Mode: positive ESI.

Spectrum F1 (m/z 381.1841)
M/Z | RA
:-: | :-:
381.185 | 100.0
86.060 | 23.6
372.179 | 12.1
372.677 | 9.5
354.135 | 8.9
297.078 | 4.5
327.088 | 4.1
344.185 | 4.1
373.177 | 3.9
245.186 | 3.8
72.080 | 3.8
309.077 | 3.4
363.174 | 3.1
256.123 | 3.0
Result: Precursor loses H2O to 363.174. Low-mass fragments fit 86.060 C4H8NO+, 72.080 C4H10N+. No confident formula. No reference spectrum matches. Observed at 194 s.

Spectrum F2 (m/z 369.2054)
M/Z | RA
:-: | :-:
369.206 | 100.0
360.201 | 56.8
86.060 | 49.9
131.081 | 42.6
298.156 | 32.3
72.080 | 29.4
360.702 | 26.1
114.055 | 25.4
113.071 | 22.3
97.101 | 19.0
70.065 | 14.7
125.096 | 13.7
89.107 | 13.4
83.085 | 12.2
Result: Low-mass fragments fit 131.081 C5H11N2O2+, 125.096 C8H13O+, 114.055 C5H8NO2+, 113.071 C5H9N2O+, 97.101 C7H13+, 89.107 C4H13N2+, 86.060 C4H8NO+, 83.085 C6H11+, 72.080 C4H10N+, 70.065 C4H8N+. Often a marker: 70.065 (proline immonium); isomers are possible. No confident formula. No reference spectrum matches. Observed at 196 s.

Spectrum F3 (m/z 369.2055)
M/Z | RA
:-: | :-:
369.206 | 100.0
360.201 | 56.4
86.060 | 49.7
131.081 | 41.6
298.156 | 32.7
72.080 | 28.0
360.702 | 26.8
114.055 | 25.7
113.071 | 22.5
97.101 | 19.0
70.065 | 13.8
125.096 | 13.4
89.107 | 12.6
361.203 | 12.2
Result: Low-mass fragments fit 131.081 C5H11N2O2+, 125.096 C8H13O+, 114.055 C5H8NO2+, 113.071 C5H9N2O+, 97.101 C7H13+, 89.107 C4H13N2+, 86.060 C4H8NO+, 72.080 C4H10N+, 70.065 C4H8N+. Often a marker: 70.065 (proline immonium); isomers are possible. No confident formula. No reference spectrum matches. Observed at 197 s.

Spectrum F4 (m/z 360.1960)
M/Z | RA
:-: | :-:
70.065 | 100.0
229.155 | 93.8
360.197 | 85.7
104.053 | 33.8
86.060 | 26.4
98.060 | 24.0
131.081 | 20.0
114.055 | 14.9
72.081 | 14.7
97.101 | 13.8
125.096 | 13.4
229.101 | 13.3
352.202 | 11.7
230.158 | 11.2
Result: Low-mass fragments fit 131.081 C5H11N2O2+, 125.096 C8H13O+, 114.055 C5H8NO2+, 98.060 C5H8NO+, 97.101 C7H13+, 86.060 C4H8NO+, 72.081 C4H10N+, 70.065 C4H8N+. Often a marker: 70.065 (proline immonium); isomers are possible. No confident formula. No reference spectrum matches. Observed at 197 s.

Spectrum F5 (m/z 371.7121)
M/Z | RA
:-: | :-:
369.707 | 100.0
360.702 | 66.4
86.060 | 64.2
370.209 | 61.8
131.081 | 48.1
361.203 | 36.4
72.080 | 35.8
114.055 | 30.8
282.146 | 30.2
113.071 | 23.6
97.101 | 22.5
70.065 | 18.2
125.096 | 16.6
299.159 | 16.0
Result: Low-mass fragments fit 131.081 C5H11N2O2+, 125.096 C8H13O+, 114.055 C5H8NO2+, 113.071 C5H9N2O+, 97.101 C7H13+, 86.060 C4H8NO+, 72.080 C4H10N+, 70.065 C4H8N+. Often a marker: 70.065 (proline immonium); isomers are possible. No confident formula. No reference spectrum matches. Observed at 197 s.

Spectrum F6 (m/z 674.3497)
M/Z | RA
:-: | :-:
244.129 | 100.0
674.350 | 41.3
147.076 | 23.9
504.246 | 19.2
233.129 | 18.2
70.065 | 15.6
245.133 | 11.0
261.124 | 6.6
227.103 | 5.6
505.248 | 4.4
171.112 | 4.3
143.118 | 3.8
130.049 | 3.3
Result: [M+H]+ of C32H47N7O9; a weak lead is CC(N)C(=O)NC(C(=O)N1CCCC1C(=O)NC(Cc1ccc(O)cc1)C(=O)N1CCCC1C(=O)NC(CCC(N)=O)C(=O)O)C(C)C or something close to it. Observed at 198 s.
Assigned peaks: 674.350 C32H48N7O9+ precursor; 233.129 C13H17N2O2+; 171.112 C8H15N2O2+; 147.076 C5H11N2O3+; 70.065 C4H8N+
Possible structures for C32H47N7O9 [M+H]+ (probability): CC(N)C(=O)NC(C(=O)N1CCCC1C(=O)NC(Cc1ccc(O)cc1)C(=O)N1CCCC1C(=O)NC(CCC(N)=O)C(=O)O)C(C)C (0.51); something else (0.49)

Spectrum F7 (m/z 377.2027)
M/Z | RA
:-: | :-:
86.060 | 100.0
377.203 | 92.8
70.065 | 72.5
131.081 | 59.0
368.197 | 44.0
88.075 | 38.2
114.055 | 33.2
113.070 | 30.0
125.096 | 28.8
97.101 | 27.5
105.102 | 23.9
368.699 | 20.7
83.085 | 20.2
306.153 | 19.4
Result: Low-mass fragments fit 131.081 C5H11N2O2+, 125.096 C8H13O+, 114.055 C5H8NO2+, 113.070 C5H9N2O+, 105.102 C4H13N2O+, 97.101 C7H13+, 88.075 C4H10NO+, 86.060 C4H8NO+, 83.085 C6H11+, 70.065 C4H8N+. Often a marker: 70.065 (proline immonium); isomers are possible. Tentative formulas, best first: C15H29N4O7+ (score 0.09, explains 79%). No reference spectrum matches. Observed at 198 s.

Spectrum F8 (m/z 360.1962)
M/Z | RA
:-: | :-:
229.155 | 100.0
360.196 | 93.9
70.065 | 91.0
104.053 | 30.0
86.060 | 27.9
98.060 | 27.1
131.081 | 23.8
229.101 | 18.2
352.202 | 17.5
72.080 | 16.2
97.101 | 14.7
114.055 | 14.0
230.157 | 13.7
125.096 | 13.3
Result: C16H30N3O4S+; most likely C16H29N3O4S as [M+H]+. No structure assigned. Observed at 199 s.
Assigned peaks: 360.196 C16H30N3O4S+ precursor; 131.081 C5H11N2O2+; 125.096 C8H13O+; 114.055 C5H8NO2+; 104.053 C4H10NS+; 98.060 C5H8NO+; 97.101 C7H13+; 86.060 C4H8NO+; 72.080 C4H10N+; 70.065 C4H8N+
Possible structures for C16H29N3O4S [M+H]+ (probability): Met-Pro-Ile, CCC(C)C(NC(=O)C1CCCN1C(=O)C(N)CCSC)C(=O)O (0.17); Met-Pro-Leu, CSCCC(N)C(=O)N1CCCC1C(=O)NC(CC(C)C)C(=O)O (0.08); something else (0.75)

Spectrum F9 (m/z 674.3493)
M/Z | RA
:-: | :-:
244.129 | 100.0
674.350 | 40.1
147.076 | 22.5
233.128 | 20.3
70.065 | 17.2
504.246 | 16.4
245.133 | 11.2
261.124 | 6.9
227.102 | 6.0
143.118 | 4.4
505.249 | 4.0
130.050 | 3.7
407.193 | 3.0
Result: [M+H]+ of C32H47N7O9; a weak lead is CC(N)C(=O)NC(C(=O)N1CCCC1C(=O)NC(Cc1ccc(O)cc1)C(=O)N1CCCC1C(=O)NC(CCC(N)=O)C(=O)O)C(C)C or something close to it. Likely class: Carboxylic acids and derivatives. Observed at 199 s.
Assigned peaks: 674.350 C32H48N7O9+ precursor; 261.124 C14H17N2O3+; 233.128 C13H17N2O2+; 227.102 C10H15N2O4+; 147.076 C5H11N2O3+; 143.118 C7H15N2O+; 70.065 C4H8N+
Possible structures for C32H47N7O9 [M+H]+ (probability): CC(N)C(=O)NC(C(=O)N1CCCC1C(=O)NC(Cc1ccc(O)cc1)C(=O)N1CCCC1C(=O)NC(CCC(N)=O)C(=O)O)C(C)C (0.55); something else (0.45)

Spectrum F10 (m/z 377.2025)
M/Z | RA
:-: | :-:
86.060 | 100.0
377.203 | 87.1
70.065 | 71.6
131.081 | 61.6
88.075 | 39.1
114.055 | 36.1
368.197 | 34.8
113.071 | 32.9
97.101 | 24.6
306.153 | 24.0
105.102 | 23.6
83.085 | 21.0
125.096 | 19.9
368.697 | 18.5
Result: Best ion formula, uncertain: C15H29N4O7+. This spectrum alone may not be enough to confirm it. Observed at 201 s.
Assigned peaks: 377.203 C15H29N4O7+ precursor; 306.153 C13H24NO7+ loss of C2H5N3; 131.081 C5H11N2O2+; 125.096 C8H13O+; 114.055 C5H8NO2+; 113.071 C5H9N2O+; 105.102 C4H13N2O+; 97.101 C7H13+; 88.075 C4H10NO+; 86.060 C4H8NO+; 83.085 C6H11+; 70.065 C4H8N+

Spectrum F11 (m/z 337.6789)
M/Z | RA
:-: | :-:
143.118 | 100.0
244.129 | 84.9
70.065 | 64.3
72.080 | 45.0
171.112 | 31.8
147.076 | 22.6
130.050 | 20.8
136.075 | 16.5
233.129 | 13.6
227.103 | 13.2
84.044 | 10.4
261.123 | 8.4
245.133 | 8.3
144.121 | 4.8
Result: Low-mass fragments fit 136.075 C8H10NO+, 130.050 C5H8NO3+, 84.044 C4H6NO+, 72.080 C4H10N+, 70.065 C4H8N+. Often a marker: 136.075 (tyrosine immonium), 70.065 (proline immonium); isomers are possible. No confident formula. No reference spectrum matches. Observed at 201 s.

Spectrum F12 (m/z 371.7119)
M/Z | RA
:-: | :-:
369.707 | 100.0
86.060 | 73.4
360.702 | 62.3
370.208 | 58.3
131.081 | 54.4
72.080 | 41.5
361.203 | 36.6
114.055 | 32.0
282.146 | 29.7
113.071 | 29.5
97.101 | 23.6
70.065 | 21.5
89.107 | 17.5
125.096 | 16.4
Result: Low-mass fragments fit 131.081 C5H11N2O2+, 125.096 C8H13O+, 114.055 C5H8NO2+, 113.071 C5H9N2O+, 97.101 C7H13+, 89.107 C4H13N2+, 86.060 C4H8NO+, 72.080 C4H10N+, 70.065 C4H8N+. Often a marker: 70.065 (proline immonium); isomers are possible. No confident formula. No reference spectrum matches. Observed at 203 s.

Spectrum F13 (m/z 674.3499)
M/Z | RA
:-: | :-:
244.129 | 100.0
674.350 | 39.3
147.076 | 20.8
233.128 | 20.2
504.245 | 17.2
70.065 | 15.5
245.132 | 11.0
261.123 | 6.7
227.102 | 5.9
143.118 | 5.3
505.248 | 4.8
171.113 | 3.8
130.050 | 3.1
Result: [M+H]+ of C32H47N7O9; a weak lead is CC(N)C(=O)NC(C(=O)N1CCCC1C(=O)NC(Cc1ccc(O)cc1)C(=O)N1CCCC1C(=O)NC(CCC(N)=O)C(=O)O)C(C)C or something close to it. Observed at 203 s.
Assigned peaks: 674.350 C32H48N7O9+ precursor; 504.245 C24H34N5O7+ loss of C8H14N2O2; 261.123 C14H17N2O3+; 244.129 C10H18N3O4+; 233.128 C13H17N2O2+; 147.076 C5H11N2O3+; 143.118 C7H15N2O+; 70.065 C4H8N+
Possible structures for C32H47N7O9 [M+H]+ (probability): CC(N)C(=O)NC(C(=O)N1CCCC1C(=O)NC(Cc1ccc(O)cc1)C(=O)N1CCCC1C(=O)NC(CCC(N)=O)C(=O)O)C(C)C (0.51); something else (0.49)

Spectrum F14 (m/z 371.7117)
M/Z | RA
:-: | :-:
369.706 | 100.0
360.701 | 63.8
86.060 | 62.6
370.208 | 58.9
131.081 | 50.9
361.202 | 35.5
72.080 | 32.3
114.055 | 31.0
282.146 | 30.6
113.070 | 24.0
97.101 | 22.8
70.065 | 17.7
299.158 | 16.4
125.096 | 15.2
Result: Low-mass fragments fit 131.081 C5H11N2O2+, 125.096 C8H13O+, 114.055 C5H8NO2+, 113.070 C5H9N2O+, 97.101 C7H13+, 86.060 C4H8NO+, 72.080 C4H10N+, 70.065 C4H8N+. Often a marker: 70.065 (proline immonium); isomers are possible. No confident formula. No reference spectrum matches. Observed at 204 s.

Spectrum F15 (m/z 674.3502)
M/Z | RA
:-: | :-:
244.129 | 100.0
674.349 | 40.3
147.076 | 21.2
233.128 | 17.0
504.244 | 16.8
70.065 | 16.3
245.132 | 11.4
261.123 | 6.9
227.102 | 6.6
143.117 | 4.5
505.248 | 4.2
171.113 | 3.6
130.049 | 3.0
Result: [M+H]+ of C32H47N7O9; a weak lead is CC(N)C(=O)NC(C(=O)N1CCCC1C(=O)NC(Cc1ccc(O)cc1)C(=O)N1CCCC1C(=O)NC(CCC(N)=O)C(=O)O)C(C)C or something close to it. Observed at 205 s.
Assigned peaks: 674.349 C32H48N7O9+ precursor; 504.244 C24H34N5O7+ loss of C8H14N2O2; 261.123 C14H17N2O3+; 244.129 C10H18N3O4+; 233.128 C13H17N2O2+; 227.102 C10H15N2O4+; 147.076 C5H11N2O3+; 143.117 C7H15N2O+; 70.065 C4H8N+
Possible structures for C32H47N7O9 [M+H]+ (probability): CC(N)C(=O)NC(C(=O)N1CCCC1C(=O)NC(Cc1ccc(O)cc1)C(=O)N1CCCC1C(=O)NC(CCC(N)=O)C(=O)O)C(C)C (0.51); something else (0.49)

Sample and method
Organism or sample type: Burkholderia cenocepacia
MS platform: impact II
Strain: J2315
Extract: C18 SPE
Medium: M9 minimal medium
Method: positive mode, impact II
Dataset: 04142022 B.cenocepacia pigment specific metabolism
